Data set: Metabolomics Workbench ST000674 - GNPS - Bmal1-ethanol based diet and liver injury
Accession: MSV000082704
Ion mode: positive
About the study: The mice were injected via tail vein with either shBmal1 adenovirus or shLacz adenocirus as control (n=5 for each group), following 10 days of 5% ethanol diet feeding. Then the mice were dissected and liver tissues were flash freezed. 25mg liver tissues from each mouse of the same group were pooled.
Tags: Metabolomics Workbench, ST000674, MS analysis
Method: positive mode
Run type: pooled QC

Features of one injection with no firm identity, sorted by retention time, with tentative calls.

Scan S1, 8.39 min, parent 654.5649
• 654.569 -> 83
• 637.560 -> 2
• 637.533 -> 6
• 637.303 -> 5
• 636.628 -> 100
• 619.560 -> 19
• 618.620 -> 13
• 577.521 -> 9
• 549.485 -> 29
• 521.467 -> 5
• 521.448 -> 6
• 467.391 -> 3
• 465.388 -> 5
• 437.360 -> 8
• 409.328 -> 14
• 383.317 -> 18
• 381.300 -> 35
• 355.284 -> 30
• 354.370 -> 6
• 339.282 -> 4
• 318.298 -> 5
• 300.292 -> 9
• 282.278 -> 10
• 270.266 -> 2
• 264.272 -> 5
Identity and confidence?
Composition C39H76NO6+; not identified further. This scan alone may not settle the call.

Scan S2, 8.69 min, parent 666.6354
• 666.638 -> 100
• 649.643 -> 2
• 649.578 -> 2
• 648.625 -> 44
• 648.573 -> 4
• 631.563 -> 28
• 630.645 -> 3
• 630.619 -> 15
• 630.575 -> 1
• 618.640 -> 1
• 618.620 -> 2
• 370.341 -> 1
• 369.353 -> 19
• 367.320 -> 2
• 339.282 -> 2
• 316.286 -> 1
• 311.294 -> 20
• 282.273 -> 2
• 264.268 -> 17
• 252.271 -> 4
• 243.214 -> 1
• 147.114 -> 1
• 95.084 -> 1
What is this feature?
Ion formula probably C42H84NO4+.

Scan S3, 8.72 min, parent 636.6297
• 636.629 -> 28 [C41H82NO3+ precursor]
• 618.619 -> 100 [C41H80NO2+ (H2O lost)]
• 600.609 -> 10 [C41H78NO+ (2 H2O lost)]
• 588.606 -> 3
• 282.280 -> 3
• 268.264 -> 2
• 264.269 -> 24 [C18H34N+]
• 252.271 -> 2
• 250.252 -> 15 [C17H32N+]
• 236.237 -> 3
Best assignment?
A weak lead: Cer 41:1;O2, C41H81NO3, [M+H]+.

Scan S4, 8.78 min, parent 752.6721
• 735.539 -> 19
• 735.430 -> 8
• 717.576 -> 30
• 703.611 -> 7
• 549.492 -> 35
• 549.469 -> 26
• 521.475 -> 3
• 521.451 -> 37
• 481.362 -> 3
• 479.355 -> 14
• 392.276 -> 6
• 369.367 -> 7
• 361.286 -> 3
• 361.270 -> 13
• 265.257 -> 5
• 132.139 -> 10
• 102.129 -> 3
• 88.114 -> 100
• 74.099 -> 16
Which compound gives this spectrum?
Ion formula probably C46H90NO6+. This scan alone may not settle the call.

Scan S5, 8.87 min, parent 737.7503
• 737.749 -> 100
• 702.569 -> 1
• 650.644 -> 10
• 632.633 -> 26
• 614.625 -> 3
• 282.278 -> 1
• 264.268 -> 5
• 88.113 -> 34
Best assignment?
By mass alone: 88.113 C5H14N+. Tentative formulas, best first: C47H97N2O3+ (57% of fragment height).

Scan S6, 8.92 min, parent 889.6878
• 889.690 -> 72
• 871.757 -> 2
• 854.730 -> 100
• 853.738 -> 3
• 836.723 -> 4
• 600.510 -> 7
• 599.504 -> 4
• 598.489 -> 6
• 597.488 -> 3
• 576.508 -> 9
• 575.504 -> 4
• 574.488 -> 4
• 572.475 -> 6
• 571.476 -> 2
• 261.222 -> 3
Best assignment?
Composition C55H94NaO7+; not identified further. This ion alone may not settle the call. Much of the strong signal is not assigned to this ion.

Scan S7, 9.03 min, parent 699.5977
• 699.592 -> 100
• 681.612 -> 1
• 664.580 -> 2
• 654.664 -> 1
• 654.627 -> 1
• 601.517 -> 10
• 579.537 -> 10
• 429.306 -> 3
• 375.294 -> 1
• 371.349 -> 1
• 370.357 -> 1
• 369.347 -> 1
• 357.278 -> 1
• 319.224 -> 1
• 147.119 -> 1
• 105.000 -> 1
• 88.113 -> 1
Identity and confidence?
Likely inorganic or metal-containing ion.

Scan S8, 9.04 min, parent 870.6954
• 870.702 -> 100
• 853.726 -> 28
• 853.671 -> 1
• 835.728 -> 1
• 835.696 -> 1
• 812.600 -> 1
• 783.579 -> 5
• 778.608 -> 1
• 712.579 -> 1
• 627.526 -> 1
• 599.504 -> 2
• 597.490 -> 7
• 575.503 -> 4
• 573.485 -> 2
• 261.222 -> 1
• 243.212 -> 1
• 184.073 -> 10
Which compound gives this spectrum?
Composition C50H97NO8P+; not identified further.

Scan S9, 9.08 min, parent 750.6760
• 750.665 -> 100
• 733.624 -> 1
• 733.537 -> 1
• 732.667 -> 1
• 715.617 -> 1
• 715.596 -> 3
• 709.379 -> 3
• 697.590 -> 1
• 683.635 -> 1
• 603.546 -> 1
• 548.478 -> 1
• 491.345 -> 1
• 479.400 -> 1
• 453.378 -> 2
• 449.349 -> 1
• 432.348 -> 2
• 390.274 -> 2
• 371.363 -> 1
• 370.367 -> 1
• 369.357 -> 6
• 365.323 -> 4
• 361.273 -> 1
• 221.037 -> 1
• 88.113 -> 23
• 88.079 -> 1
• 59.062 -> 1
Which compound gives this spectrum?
By mass alone: 88.113 C5H14N+, 59.062 C2H7N2+.

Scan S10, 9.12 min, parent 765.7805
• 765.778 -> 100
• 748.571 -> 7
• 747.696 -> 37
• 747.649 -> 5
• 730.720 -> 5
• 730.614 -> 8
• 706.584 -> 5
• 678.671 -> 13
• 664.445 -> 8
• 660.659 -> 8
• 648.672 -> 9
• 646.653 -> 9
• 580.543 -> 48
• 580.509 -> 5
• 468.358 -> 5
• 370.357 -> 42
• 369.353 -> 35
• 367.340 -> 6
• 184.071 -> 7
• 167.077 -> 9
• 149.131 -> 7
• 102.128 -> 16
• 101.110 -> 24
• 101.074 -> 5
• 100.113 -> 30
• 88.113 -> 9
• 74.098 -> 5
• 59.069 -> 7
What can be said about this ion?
By mass alone: 102.128 C6H16N+, 100.113 C6H14N+, 88.113 C5H14N+.

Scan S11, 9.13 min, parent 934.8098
• 934.807 -> 100 [C57H108NO8+ precursor]
• 917.725 -> 13
• 917.660 -> 1
• 899.768 -> 21 [C57H103O7+ (H2O + NH3 lost)]
• 881.761 -> 4 [C57H101O6+ (2 H2O + NH3 lost)]
• 881.732 -> 1
• 880.741 -> 1
• 821.480 -> 2
• 799.683 -> 2
• 775.642 -> 9 [C48H87O7+]
• 661.478 -> 3
• 643.532 -> 2
• 617.514 -> 11 [C39H69O5+]
• 615.497 -> 21
• 613.476 -> 2
• 605.549 -> 16 [C39H73O4+]
• 603.530 -> 2
• 599.510 -> 2
• 577.527 -> 2
• 577.510 -> 2
• 575.498 -> 4
• 535.439 -> 1 [C33H59O5+]
• 533.432 -> 2
• 495.390 -> 1 [C26H55O8+]
• 493.385 -> 1 [C37H49+]
• 491.376 -> 3 [C30H51O5+]
• 339.292 -> 2 [C21H39O3+]
• 88.114 -> 2
What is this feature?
Ion formula probably C57H108NO8+.

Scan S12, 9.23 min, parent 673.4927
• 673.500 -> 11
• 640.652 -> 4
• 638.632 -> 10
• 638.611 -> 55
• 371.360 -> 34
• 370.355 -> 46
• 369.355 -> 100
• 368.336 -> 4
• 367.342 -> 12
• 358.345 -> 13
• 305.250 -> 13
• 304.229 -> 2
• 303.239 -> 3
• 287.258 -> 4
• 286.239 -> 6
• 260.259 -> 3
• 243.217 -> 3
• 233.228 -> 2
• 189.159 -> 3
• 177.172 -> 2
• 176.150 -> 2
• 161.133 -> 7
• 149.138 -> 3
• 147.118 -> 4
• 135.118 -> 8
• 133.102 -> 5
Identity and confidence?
By mass alone: 161.133 C12H17+, 135.118 C10H15+.

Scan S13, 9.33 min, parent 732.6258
• 732.628 -> 39 [C49H82NO3+ precursor]
• 697.590 -> 20 [C49H77O2+ (H2O + NH3 lost)]
• 547.337 -> 3
• 369.353 -> 100 [C27H45+]
• 367.336 -> 3
• 329.249 -> 4
• 319.227 -> 3
• 184.073 -> 5
• 161.132 -> 3
• 147.118 -> 3
What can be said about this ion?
A weak lead: CE 22:5;O, C49H78O3, [M+NH4]+.

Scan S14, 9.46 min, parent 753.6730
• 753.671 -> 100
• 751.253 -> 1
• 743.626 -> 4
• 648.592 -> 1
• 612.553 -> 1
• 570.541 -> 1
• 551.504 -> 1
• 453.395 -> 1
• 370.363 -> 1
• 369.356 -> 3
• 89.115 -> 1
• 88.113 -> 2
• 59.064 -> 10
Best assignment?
Composition C45H89N2O6+; not identified further. This ion alone may not settle the call.

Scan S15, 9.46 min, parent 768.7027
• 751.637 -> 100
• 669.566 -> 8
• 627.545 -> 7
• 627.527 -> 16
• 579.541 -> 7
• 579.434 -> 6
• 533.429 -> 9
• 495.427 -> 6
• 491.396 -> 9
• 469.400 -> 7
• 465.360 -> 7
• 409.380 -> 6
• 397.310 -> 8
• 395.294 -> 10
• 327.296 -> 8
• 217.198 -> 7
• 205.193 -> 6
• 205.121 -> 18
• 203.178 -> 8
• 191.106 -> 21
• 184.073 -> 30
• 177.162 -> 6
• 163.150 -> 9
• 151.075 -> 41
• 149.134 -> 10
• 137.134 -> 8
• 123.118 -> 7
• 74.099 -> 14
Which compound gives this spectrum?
By mass alone: 163.150 C12H19+, 149.134 C11H17+, 123.118 C9H15+.

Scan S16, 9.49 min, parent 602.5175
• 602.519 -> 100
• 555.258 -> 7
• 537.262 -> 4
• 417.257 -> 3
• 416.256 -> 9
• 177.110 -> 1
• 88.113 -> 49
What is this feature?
By mass alone: 88.113 C5H14N+. Tentative formulas, best first: C38H68NO4+ (41% of fragment height).

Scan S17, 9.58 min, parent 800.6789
• 800.673 -> 100 [C50H90NO6+ precursor]
• 577.521 -> 50 [C37H69O4+]
• 527.411 -> 17 [C34H55O4+]
• 520.511 -> 1
• 501.394 -> 11 [C32H53O4+]
• 184.074 -> 5
• 161.132 -> 2 [C12H17+]
Which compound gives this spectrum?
Ion formula probably C50H90NO6+.

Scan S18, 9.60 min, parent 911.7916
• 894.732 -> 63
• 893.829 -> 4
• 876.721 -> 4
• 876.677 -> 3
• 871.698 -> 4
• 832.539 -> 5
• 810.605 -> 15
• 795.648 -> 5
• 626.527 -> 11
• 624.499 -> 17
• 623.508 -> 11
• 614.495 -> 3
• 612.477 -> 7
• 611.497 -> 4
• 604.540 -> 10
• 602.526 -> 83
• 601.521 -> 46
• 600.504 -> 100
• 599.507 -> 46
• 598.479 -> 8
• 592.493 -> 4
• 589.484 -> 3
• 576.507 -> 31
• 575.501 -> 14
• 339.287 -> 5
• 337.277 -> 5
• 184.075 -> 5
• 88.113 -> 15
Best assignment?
Ion formula probably C58H104NO6+. The selected precursor is its M+1 isotope peak.

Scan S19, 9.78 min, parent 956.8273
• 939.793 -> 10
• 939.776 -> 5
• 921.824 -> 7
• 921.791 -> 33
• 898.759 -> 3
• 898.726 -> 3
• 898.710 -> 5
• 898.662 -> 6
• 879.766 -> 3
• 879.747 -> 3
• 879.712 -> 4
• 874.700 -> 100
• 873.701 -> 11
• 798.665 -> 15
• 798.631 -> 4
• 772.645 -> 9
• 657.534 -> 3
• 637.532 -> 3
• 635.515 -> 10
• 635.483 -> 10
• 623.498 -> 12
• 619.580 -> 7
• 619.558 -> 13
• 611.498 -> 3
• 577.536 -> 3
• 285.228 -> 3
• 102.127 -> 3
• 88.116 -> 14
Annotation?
Ion formula probably C60H110NO7+.
